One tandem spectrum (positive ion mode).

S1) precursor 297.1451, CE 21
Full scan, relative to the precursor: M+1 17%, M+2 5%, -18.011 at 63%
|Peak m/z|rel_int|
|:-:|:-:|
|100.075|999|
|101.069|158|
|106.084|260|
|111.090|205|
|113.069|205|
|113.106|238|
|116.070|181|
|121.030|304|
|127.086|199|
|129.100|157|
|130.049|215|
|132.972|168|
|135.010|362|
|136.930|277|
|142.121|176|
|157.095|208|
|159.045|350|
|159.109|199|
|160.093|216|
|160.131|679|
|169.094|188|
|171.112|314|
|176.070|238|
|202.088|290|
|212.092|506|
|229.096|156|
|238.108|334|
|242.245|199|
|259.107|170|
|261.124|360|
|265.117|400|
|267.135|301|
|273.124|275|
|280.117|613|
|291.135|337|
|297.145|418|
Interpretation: Mass differences fit NH3 to 280.117, CH2O to 267.135, 2 H2O to 261.124. Low-mass fragments fit 130.049 C5H8NO3+, 127.086 C6H11N2O+, 116.070 C5H10NO2+, 113.106 C6H13N2+, 106.084 C4H12NO2+, 101.069 C4H9N2O+. RT 986 s.

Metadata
Sample origin: Homo sapiens
MS platform: Agilent 6550 QTOF
Sample: clinical group: unexplained infertility; method: HILIC positive mode; material: follicular fluid; sample source: Follicular fluid; fertility status: UI
Project: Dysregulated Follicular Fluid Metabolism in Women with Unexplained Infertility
